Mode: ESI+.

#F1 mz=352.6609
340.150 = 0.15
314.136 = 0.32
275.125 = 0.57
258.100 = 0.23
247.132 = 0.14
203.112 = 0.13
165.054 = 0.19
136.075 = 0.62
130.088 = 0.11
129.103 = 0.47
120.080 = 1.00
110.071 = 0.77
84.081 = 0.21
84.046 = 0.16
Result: Fragments with one fitting formula: 136.075 C8H10NO+, 110.071 C5H8N3+, 84.081 C5H10N+. Possible markers: 136.075 (tyrosine immonium), 110.071 (histidine immonium), 84.081 (lysine or pipecolate immonium). RT = 3.0 min

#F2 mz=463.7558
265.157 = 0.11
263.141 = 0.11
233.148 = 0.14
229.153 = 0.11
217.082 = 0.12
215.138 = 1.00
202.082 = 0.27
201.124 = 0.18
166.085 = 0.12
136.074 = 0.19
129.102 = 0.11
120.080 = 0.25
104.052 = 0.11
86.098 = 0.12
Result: Fragments with one fitting formula: 129.102 C6H13N2O+. RT = 3.0 min

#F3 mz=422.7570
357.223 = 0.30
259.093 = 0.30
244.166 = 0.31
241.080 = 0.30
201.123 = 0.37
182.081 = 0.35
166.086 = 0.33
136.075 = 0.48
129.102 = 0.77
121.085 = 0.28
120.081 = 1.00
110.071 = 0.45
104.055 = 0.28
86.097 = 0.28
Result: Fragments with one fitting formula: 136.075 C8H10NO+, 129.102 C6H13N2O+, 120.081 C8H10N+, 110.071 C5H8N3+, 86.097 C5H12N+. Possible markers: 136.075 (tyrosine immonium), 120.081 (phenylalanine immonium), 110.071 (histidine immonium). RT = 3.0 min

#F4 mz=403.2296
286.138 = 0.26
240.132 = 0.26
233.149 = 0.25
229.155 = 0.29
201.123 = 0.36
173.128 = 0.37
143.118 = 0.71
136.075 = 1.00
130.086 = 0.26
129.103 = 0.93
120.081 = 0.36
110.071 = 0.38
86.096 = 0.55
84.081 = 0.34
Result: Fragments with one fitting formula: 173.128 C8H17N2O2+, 143.118 C7H15N2O+, 130.086 C6H12NO2+, 110.071 C5H8N3+. Possible markers: 110.071 (histidine immonium). RT = 3.0 min

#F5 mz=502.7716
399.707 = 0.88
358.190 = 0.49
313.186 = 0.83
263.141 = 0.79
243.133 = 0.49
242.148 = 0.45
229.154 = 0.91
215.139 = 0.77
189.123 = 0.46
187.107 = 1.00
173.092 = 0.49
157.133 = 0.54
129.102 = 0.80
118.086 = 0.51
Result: Fragments with one fitting formula: 157.133 C8H17N2O+, 129.102 C6H13N2O+, 118.086 C5H12NO2+. RT = 3.0 min

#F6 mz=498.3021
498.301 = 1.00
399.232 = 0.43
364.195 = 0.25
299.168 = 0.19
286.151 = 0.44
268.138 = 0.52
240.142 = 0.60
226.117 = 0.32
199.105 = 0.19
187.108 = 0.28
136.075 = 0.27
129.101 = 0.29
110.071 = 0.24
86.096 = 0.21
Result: C22H40N7O6+; most likely C22H39N7O6 as [M+H]+. No structure assigned. This scan alone may not settle the call. RT = 3.0 min.
Peaks:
- m/z 86.096 C5H12N+
- m/z 110.071 C5H8N3+
- m/z 136.075 C8H10NO+
- m/z 187.108 C8H15N2O3+
- m/z 226.117 C8H14N6O2+•
- m/z 286.151 C11H20N5O4+
- m/z 498.301 C22H40N7O6+ precursor
Ranked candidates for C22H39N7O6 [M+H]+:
- CC(C)CC(NC(=O)C(CCCNC(=N)N)NC(=O)C1CCC(=O)N1)C(=O)NC(C(=O)O)C(C)C (in silico) 0.10
- CCC(C)C(NC(=O)C(CCCNC(=N)N)NC(=O)C1CCC(=O)N1)C(=O)NC(C(=O)O)C(C)C (in silico) 0.04
- none of these 0.86

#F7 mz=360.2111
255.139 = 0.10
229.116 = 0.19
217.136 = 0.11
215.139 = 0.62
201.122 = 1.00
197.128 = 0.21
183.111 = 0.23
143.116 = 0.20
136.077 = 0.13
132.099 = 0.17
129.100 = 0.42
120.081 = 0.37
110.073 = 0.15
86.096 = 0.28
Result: C16H30N3O6+; most likely C16H29N3O6 as [M+H]+. No structure assigned. This scan alone may not settle the call. RT = 3.0 min.
Peaks:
- m/z 86.096 C5H12N+
- m/z 120.081 C8H10N+
- m/z 197.128 C10H17N2O2+
- m/z 201.122 C9H17N2O3+
- m/z 215.139 C10H19N2O3+
Ranked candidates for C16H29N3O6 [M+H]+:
- Glu-Val-Leu, CC(C)CC(NC(=O)C(NC(=O)C(N)CCC(=O)O)C(C)C)C(=O)O 0.08
- Glu-Leu-Val, CC(C)CC(NC(=O)C(N)CCC(=O)O)C(=O)NC(C(=O)O)C(C)C 0.07
- Glu-Val-Ile, CCC(C)C(NC(=O)C(NC(=O)C(N)CCC(=O)O)C(C)C)C(=O)O 0.03
- Glu-Ile-Val, CCC(C)C(NC(=O)C(N)CCC(=O)O)C(=O)NC(C(=O)O)C(C)C 0.03
- none of these 0.79

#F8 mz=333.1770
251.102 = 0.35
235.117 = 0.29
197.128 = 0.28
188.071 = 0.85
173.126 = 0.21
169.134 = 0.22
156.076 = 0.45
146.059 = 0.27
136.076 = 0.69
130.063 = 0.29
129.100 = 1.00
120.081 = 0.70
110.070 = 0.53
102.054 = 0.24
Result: Best ion formula, uncertain: C16H26N2NaO4+. This scan alone may not settle the call. RT = 3.0 min

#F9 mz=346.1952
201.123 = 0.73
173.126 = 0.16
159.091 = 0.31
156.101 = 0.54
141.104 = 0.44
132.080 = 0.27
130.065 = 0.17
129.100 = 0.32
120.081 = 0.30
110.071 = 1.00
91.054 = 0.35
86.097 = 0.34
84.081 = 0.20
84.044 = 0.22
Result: C15H28N3O6+; most likely C15H27N3O6 as [M+H]+. No structure assigned. This scan alone may not settle the call. RT = 3.1 min.
Peaks:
- m/z 84.044 C4H6NO+
- m/z 84.081 C5H10N+
- m/z 86.097 C5H12N+
- m/z 91.054 C7H7+
- m/z 110.071 C5H8N3+
- m/z 120.081 C8H10N+
- m/z 130.065 C9H8N+
- m/z 132.080 C9H10N+
- m/z 156.101 C8H14NO2+
- m/z 159.091 C10H11N2+
- m/z 201.123 C9H17N2O3+
Ranked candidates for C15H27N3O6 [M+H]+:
- Asp-Ile-Val, CCC(C)C(NC(=O)C(N)CC(=O)O)C(=O)NC(C(=O)O)C(C)C 0.12
- Asp-Leu-Val, CC(C)CC(NC(=O)C(N)CC(=O)O)C(=O)NC(C(=O)O)C(C)C 0.10
- none of these 0.78

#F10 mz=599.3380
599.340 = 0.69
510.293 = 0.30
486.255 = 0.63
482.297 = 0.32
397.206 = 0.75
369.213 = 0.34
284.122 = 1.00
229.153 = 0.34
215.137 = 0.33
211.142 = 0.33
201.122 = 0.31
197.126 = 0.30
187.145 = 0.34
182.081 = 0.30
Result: C27H47N6O9+; most likely C27H46N6O9 as [M+H]+. No structure assigned. RT = 3.1 min.
Peaks:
- m/z 182.081 C9H12NO3+
- m/z 197.126 C8H15N5O+•
- m/z 201.122 C9H17N2O3+
- m/z 211.142 C9H17N5O+•
- m/z 229.153 C11H21N2O3+
- m/z 284.122 C10H16N6O4+•
- m/z 397.206 C18H29N4O6+
- m/z 486.255 C21H36N5O8+
- m/z 599.340 C27H47N6O9+ precursor

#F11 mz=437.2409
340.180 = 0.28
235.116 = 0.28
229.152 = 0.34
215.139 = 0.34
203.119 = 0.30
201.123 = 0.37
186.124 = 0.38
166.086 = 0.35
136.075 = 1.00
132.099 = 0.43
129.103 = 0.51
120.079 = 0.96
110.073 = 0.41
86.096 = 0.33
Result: Fragments with one fitting formula: 166.086 C9H12NO2+, 136.075 C8H10NO+, 86.096 C5H12N+. Possible markers: 136.075 (tyrosine immonium), 86.096 (leucine or isoleucine immonium). RT = 3.1 min

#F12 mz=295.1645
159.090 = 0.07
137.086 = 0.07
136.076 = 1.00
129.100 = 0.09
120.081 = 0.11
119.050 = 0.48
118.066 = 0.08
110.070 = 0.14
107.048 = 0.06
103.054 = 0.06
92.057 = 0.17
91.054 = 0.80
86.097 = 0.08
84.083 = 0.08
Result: Tentatively H-Tyr-Ile-OH, CCC(C)C(NC(=O)C(N)Cc1ccc(O)cc1)C(=O)O or a related isomer (C15H22N2O4, [M+H]+). Class: Carboxylic acids and derivatives. This scan alone may not settle the call. RT = 3.1 min.
Peaks:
- m/z 86.097 C5H12N+
- m/z 91.054 C7H7+
- m/z 103.054 C8H7+
- m/z 107.048 C7H7O+
- m/z 120.081 C8H10N+
- m/z 136.076 C8H10NO+

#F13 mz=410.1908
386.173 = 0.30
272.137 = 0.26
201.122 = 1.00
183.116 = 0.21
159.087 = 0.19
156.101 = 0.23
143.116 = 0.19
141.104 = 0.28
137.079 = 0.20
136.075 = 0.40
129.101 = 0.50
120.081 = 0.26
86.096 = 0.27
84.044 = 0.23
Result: Best ion formula, uncertain: C19H28N3O7+. RT = 3.1 min

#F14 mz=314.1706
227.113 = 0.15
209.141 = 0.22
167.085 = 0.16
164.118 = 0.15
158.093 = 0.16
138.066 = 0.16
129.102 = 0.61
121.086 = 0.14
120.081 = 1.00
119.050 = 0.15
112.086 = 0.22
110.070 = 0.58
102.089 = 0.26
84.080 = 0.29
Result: Fragments with one fitting formula: 164.118 C9H14N3+, 138.066 C6H8N3O+, 129.102 C6H13N2O+, 120.081 C8H10N+. Possible markers: 120.081 (phenylalanine immonium). RT = 3.1 min

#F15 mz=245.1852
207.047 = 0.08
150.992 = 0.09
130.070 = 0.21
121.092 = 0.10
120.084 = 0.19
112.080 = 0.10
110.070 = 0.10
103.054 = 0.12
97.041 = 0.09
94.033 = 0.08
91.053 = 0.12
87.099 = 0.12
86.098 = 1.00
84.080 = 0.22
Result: C12H25N2O3+; most likely C12H24N2O3 as [M+H]+. No structure assigned. RT = 3.1 min

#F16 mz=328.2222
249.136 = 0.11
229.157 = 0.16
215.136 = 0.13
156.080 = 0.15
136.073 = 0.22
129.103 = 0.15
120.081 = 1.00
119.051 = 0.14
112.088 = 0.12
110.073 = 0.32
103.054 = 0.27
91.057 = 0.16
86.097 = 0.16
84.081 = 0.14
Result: Tentatively Ile-Pro-Val, CCC(C)C(N)C(=O)N1CCCC1C(=O)NC(C(=O)O)C(C)C or a related isomer (C16H29N3O4, [M+H]+). This scan alone may not settle the call. RT = 3.1 min.
Peaks:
- m/z 84.081 C5H10N+
- m/z 86.097 C5H12N+
- m/z 103.054 C8H7+
- m/z 112.088 C5H10N3+
- m/z 120.081 C8H10N+
- m/z 129.103 C6H13N2O+
- m/z 156.080 C11H10N+
- m/z 229.157 C14H19N3+•
Ranked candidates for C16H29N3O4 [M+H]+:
- Ile-Pro-Val, CCC(C)C(N)C(=O)N1CCCC1C(=O)NC(C(=O)O)C(C)C 0.25
- Leu-Pro-Val, CC(C)CC(N)C(=O)N1CCCC1C(=O)NC(C(=O)O)C(C)C 0.11
- none of these 0.64

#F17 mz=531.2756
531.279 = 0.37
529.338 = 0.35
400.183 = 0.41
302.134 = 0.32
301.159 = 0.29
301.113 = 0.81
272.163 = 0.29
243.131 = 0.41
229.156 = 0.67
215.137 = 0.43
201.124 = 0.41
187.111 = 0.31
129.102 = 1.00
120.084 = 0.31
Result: Fragments with one fitting formula: 129.102 C6H13N2O+. RT = 3.1 min

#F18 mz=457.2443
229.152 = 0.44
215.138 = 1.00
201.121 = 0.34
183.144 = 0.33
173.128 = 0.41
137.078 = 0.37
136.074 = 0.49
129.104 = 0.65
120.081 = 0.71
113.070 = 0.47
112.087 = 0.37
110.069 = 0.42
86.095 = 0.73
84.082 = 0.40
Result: Fragments with one fitting formula: 173.128 C8H17N2O2+, 113.070 C5H9N2O+, 112.087 C5H10N3+. RT = 3.1 min

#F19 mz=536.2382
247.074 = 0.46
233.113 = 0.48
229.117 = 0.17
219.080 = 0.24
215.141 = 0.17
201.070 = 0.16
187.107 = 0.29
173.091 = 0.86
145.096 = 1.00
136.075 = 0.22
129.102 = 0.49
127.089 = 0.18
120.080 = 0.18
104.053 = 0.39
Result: Best ion formula, uncertain: C21H38N5O9S+. RT = 3.1 min.
Peaks:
- m/z 104.053 C4H10NS+
- m/z 120.080 C8H10N+
- m/z 129.102 C6H13N2O+
- m/z 136.075 C8H10NO+
- m/z 145.096 C6H13N2O2+
- m/z 173.091 C7H13N2O3+
- m/z 187.107 C8H15N2O3+
- m/z 201.070 C16H9+
- m/z 215.141 C13H17N3+•
- m/z 229.117 C10H17N2O4+
- m/z 233.113 C9H17N2O5+

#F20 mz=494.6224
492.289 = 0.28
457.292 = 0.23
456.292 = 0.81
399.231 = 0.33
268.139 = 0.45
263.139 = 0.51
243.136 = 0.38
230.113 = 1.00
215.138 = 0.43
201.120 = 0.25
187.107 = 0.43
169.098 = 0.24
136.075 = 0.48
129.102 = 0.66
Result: Fragments with one fitting formula: 136.075 C8H10NO+, 129.102 C6H13N2O+. Possible markers: 136.075 (tyrosine immonium). RT = 3.1 min

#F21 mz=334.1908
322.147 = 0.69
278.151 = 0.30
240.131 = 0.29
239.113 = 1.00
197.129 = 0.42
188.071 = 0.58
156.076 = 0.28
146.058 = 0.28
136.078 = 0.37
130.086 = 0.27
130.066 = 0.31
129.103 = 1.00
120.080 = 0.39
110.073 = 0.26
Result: Fragments with one fitting formula: 156.076 C6H10N3O2+, 130.086 C6H12NO2+. RT = 3.1 min

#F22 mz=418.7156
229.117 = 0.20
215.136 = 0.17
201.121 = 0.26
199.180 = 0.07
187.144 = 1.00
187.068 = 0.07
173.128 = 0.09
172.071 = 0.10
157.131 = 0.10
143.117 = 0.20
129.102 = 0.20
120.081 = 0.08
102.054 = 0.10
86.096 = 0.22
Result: Fragments with one fitting formula: 173.128 C8H17N2O2+, 172.071 C6H10N3O3+, 129.102 C6H13N2O+, 86.096 C5H12N+. Possible markers: 86.096 (leucine or isoleucine immonium). RT = 3.1 min

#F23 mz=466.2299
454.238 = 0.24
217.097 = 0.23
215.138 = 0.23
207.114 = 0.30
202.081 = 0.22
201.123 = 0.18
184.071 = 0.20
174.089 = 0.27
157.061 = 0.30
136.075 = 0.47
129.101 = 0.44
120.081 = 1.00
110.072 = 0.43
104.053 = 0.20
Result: Best ion formula, uncertain: C21H32N5O7+. This scan alone may not settle the call. RT = 3.1 min.
Peaks:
- m/z 120.081 C8H10N+
- m/z 129.101 C6H13N2O+
- m/z 136.075 C8H10NO+
- m/z 157.061 C6H9N2O3+
- m/z 201.123 C9H17N2O3+
- m/z 215.138 C10H19N2O3+
- m/z 217.097 C12H13N2O2+
Ranked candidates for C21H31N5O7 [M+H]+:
- CC(C)C(NC(=O)C(Cc1ccccc1)NC(=O)C(CO)NC(=O)C(N)CC(N)=O)C(=O)O (in silico) 0.10
- none of these 0.90

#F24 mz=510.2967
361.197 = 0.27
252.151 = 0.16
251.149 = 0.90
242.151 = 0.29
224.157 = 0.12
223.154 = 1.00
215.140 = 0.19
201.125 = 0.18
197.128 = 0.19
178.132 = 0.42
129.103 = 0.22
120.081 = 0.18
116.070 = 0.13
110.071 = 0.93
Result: Fragments with one fitting formula: 116.070 C5H10NO2+, 110.071 C5H8N3+. Possible markers: 110.071 (histidine immonium). RT = 3.1 min

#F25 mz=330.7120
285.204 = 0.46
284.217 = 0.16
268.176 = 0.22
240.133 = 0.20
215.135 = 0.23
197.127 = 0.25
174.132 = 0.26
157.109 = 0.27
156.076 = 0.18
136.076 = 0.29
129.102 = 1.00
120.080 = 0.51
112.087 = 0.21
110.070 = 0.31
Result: Fragments with one fitting formula: 129.102 C6H13N2O+, 120.080 C8H10N+, 112.087 C5H10N3+. Possible markers: 120.080 (phenylalanine immonium). RT = 3.2 min

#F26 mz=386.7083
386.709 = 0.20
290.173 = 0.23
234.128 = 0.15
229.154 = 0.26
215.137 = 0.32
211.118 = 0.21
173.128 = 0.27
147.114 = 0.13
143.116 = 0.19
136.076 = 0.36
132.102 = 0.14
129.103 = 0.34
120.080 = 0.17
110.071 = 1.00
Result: Fragments with one fitting formula: 173.128 C8H17N2O2+, 136.076 C8H10NO+, 132.102 C6H14NO2+, 110.071 C5H8N3+. Possible markers: 136.076 (tyrosine immonium), 110.071 (histidine immonium). RT = 3.2 min

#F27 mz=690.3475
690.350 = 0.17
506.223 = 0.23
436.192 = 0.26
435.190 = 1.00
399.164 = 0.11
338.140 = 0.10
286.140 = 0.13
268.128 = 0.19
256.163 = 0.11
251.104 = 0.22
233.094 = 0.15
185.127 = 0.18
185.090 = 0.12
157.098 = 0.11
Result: Unassigned. RT = 3.2 min

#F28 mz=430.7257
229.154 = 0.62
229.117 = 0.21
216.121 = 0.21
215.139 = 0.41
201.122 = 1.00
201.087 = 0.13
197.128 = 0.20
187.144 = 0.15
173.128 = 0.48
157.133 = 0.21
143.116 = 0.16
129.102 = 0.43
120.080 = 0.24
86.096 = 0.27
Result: Fragments with one fitting formula: 173.128 C8H17N2O2+, 157.133 C8H17N2O+, 129.102 C6H13N2O+, 120.080 C8H10N+, 86.096 C5H12N+. Possible markers: 120.080 (phenylalanine immonium), 86.096 (leucine or isoleucine immonium). RT = 3.2 min

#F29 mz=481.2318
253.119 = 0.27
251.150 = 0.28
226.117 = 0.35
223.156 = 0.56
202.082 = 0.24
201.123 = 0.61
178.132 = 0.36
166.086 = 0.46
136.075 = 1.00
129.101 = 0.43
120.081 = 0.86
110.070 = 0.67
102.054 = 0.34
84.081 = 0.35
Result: Fragments with one fitting formula: 166.086 C9H12NO2+, 136.075 C8H10NO+, 102.054 C4H8NO2+. Possible markers: 136.075 (tyrosine immonium). RT = 3.2 min

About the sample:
Source: Homo sapiens
Mass spectrometer: maXis
Sample: clinical group: cystic fibrosis; extract: ethyl acetate and methanol; method: Bruker maXis Impact II, C18 reversed-phase LC-MS/MS; material: sputum
Study: Longitudinal CF Sputum Samples
